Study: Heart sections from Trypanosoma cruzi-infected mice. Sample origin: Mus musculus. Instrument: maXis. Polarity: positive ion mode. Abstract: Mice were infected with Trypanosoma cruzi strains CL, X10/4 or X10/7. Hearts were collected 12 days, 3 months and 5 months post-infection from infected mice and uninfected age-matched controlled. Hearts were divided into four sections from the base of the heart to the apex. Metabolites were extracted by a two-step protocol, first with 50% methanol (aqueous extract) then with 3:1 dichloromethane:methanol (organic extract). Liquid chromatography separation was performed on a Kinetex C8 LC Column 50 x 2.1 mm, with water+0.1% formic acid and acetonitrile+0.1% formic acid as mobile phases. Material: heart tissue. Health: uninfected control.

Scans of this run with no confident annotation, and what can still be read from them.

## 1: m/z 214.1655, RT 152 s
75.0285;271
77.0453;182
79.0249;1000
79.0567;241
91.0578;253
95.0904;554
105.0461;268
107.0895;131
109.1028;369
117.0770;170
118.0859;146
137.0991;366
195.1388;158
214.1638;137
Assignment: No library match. Formula: undetermined.

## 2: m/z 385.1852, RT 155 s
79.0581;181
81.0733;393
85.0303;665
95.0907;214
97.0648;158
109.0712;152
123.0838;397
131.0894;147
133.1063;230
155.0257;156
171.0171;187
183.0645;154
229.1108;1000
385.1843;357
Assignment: Ion formula probably C17H30NaO8+. This ion alone may not settle the call. Much of the strong signal is not assigned to this ion.

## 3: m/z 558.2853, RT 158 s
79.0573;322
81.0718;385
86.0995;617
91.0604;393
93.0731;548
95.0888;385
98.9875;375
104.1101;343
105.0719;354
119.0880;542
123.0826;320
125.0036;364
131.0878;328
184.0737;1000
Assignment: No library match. Formula: undetermined.

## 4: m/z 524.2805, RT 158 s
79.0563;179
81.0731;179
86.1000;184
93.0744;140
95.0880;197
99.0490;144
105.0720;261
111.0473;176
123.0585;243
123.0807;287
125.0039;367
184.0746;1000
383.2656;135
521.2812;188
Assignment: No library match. Formula: undetermined.

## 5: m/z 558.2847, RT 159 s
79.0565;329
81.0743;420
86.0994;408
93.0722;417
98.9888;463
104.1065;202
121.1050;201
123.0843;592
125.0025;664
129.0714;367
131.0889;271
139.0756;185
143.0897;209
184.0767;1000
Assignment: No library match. Formula: undetermined. Low-mass fragments fit 104.1065 C5H14NO+. Possible markers: 104.1065 (choline).

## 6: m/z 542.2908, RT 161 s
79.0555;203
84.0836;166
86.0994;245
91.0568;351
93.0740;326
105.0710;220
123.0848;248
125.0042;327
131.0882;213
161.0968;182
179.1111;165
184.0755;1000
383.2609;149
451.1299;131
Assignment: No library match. Formula: undetermined. Low-mass fragments fit 105.0710 C8H9+, 79.0555 C6H7+.

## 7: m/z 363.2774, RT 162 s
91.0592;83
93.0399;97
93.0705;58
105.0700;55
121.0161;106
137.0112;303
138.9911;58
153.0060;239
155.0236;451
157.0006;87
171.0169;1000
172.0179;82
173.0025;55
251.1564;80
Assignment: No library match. Formula: undetermined. Low-mass fragments fit 105.0700 C8H9+, 93.0705 C7H9+.

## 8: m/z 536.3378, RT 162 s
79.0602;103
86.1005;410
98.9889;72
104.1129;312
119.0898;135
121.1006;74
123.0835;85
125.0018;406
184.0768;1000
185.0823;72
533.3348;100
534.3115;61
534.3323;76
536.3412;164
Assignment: Ion formula probably C26H51NO8P+. This ion alone may not settle the call.

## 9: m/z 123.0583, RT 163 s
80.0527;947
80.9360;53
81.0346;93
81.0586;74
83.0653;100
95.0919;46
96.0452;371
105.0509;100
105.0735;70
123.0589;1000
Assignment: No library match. Formula: undetermined. Mass differences fit HNCO to 80.0527. Low-mass fragments fit 81.0346 C5H5O+.

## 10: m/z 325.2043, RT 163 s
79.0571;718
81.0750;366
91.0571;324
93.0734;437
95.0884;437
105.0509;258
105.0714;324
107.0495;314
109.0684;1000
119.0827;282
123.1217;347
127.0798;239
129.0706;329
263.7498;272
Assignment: Ion formula probably C18H29O5+. A better scan would help confirm this. Much of the strong signal is not assigned to this ion.

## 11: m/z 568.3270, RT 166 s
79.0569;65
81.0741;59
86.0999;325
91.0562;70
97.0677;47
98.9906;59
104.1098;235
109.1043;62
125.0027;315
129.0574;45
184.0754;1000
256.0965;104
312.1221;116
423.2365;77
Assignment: Tentatively the lipid PC 18:1;O2 (C26H50NO10P, [M+H]+).

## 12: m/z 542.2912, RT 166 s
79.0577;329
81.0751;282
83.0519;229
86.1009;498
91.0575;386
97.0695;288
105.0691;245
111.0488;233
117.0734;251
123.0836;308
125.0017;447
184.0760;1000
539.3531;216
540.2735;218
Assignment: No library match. Formula: undetermined.

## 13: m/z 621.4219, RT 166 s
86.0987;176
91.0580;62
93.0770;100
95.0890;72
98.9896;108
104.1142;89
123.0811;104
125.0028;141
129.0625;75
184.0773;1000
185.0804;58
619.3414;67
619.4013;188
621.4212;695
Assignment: Ion formula probably C31H62N2O8P+.

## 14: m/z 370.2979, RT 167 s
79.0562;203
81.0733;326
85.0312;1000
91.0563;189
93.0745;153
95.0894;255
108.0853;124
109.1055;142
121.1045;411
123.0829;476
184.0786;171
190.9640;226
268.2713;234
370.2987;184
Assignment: Ion formula C21H40NO4+; adduct and structure open. A better scan would help confirm this. Much of the strong signal is not assigned to this ion.

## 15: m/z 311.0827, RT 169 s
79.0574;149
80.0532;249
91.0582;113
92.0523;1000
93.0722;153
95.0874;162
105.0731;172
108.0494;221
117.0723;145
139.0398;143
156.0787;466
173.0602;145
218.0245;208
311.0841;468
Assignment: [M+H]+ of C12H14N4O4S; best candidate, uncertain: Sulfadimethoxine, COc1cc(NS(=O)(=O)c2ccc(N)cc2)nc(OC)n1.
Ranked candidates for C12H14N4O4S [M+H]+: Sulfadimethoxine, COc1cc(NS(=O)(=O)c2ccc(N)cc2)nc(OC)n1 (0.56); sulphamoprine, COc1cc(OC)nc(NS(=O)(=O)c2ccc(N)cc2)n1 (0.06); Sulfadoxine, COc1ncnc(NS(=O)(=O)c2ccc(N)cc2)c1OC (0.05); COc1cc(NS(=O)(=O)c2ccc(N)cc2)nc(CO)n1 (in silico) (0.03); something else (0.30)

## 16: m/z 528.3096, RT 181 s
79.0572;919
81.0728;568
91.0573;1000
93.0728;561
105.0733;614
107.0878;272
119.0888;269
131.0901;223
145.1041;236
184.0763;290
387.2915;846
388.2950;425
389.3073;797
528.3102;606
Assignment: Ion formula probably C27H47NO7P+. A better scan would help confirm this. Much of the strong signal is not assigned to this ion.

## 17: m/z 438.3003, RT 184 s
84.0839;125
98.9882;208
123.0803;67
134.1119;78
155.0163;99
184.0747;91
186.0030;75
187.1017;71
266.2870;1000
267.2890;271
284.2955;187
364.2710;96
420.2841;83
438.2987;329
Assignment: Ion formula C21H45NO6P+; adduct and structure open. Much of the strong signal is not assigned to this ion.

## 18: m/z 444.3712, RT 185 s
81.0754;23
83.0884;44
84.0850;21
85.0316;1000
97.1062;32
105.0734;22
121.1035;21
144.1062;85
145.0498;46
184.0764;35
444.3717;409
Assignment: Ion formula C25H50NO5+; adduct and structure open. A better scan would help confirm this. Much of the strong signal is not assigned to this ion.

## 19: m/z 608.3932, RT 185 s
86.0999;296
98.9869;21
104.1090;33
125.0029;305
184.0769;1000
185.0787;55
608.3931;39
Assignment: Tentatively the lipid PC 22:1;O (C30H58NO9P, [M+H]+).

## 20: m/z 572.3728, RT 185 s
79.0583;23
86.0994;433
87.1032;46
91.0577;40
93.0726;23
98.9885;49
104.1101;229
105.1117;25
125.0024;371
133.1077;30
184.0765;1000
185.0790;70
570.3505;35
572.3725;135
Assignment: Ion formula probably C28H56NNaO7P+. This ion alone may not settle the call.

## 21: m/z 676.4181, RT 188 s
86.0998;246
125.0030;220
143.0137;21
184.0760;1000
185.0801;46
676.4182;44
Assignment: Tentatively the lipid PC 26:3;O2 (C34H62NO10P, [M+H]+).

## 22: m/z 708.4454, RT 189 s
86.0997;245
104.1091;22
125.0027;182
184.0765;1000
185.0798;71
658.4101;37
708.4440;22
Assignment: Ion formula probably C35H67NO11P+.

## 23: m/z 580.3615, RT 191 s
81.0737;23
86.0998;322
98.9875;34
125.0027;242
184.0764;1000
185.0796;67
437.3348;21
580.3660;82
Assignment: Likely formula C28H54NO9P ([M+H]+, ion C28H55NO9P+).

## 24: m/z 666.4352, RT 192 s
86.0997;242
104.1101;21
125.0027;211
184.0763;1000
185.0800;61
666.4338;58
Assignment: Tentatively the lipid PC 25:1;O2 (C33H64NO10P, [M+H]+).

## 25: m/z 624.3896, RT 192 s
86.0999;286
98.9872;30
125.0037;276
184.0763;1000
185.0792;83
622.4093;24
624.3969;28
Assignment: Tentatively the lipid PC 22:1;O2 (C30H58NO10P, [M+H]+).

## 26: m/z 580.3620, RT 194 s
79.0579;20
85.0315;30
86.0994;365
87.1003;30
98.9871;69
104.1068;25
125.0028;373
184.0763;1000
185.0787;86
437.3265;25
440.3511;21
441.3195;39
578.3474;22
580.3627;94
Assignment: Likely formula C28H54NO9P ([M+H]+, ion C28H55NO9P+). Class: Glycerophospholipids.

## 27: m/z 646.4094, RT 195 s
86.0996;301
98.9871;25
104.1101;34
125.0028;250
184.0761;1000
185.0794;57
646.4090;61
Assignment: Ion formula probably C33H61NO9P+.

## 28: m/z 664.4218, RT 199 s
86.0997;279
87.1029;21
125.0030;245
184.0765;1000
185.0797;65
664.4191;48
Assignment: Ion formula probably C33H63NO10P+.

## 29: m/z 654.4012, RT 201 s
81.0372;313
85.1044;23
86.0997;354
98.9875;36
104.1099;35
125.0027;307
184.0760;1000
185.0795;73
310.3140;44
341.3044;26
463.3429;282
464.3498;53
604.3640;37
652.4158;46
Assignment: Ion formula probably C31H61NO11P+. This ion alone may not settle the call.
